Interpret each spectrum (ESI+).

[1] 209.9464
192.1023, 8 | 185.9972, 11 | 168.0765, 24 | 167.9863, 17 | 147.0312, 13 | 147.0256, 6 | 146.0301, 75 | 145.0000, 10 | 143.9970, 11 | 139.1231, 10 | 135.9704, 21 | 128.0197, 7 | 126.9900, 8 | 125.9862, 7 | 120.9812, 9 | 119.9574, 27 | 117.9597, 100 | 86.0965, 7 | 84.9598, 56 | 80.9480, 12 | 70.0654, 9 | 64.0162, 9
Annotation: Likely inorganic or metal-containing ion. This scan alone may not settle the call. Retention time: 504 s.

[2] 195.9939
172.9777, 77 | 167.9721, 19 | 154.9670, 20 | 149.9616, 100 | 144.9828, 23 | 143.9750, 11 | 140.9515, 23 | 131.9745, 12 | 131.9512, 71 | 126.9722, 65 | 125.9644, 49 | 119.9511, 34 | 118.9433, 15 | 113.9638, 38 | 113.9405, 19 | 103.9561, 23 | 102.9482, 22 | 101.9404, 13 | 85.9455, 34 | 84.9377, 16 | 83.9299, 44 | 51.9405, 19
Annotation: Likely inorganic or metal-containing ion. Retention time: 502 s.

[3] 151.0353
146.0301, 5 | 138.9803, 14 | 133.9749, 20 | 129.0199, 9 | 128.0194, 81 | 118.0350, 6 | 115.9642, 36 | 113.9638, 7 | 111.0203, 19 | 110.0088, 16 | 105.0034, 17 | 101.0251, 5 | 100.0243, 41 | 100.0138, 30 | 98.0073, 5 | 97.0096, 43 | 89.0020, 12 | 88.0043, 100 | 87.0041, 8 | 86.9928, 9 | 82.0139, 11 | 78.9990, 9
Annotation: Probably not a sample metabolite as such: magnesium adduct ion, MgC5H7N2O2+. This scan alone may not settle the call. Retention time: 502 s.

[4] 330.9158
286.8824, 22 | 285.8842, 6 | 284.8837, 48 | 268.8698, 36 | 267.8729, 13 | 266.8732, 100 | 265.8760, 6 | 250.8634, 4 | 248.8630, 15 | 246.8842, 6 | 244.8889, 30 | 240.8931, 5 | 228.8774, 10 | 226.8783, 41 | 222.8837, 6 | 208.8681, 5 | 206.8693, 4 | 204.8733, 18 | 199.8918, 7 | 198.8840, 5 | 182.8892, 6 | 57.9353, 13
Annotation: Likely inorganic or metal-containing ion. Retention time: 504 s.

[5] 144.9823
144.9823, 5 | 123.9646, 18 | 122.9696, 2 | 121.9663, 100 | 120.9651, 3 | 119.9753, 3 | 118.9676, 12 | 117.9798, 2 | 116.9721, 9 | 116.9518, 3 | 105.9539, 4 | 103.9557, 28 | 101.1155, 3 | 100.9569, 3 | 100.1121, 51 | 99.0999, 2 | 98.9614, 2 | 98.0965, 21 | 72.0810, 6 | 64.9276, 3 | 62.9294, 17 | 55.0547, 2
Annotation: Likely inorganic or metal-containing ion. Retention time: 501 s.

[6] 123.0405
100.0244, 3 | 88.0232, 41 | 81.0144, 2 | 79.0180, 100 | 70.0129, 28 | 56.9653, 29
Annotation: Probably not a sample metabolite as such: magnesium adduct ion, MgC4H7N2O+. Retention time: 504 s.

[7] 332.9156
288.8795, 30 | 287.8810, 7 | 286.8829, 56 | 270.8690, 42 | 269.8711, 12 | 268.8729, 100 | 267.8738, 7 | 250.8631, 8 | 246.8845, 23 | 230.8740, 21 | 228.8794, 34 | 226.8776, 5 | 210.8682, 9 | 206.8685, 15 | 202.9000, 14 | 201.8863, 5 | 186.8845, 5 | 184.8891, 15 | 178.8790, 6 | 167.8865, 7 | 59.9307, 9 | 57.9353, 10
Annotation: Likely inorganic or metal-containing ion. Retention time: 502 s.

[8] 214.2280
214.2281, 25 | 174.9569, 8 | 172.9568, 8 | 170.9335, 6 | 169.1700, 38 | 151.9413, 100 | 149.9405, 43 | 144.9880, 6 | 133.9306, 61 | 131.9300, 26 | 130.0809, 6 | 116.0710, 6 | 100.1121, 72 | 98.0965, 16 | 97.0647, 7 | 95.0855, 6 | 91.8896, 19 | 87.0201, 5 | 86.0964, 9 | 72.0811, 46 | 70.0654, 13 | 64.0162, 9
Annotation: Best ion formula, uncertain: C12H28N3+. Much of the strong signal is not assigned to this ion. Retention time: 501 s.

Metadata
Acquired on: Q Exactive
Run type: blank
Study: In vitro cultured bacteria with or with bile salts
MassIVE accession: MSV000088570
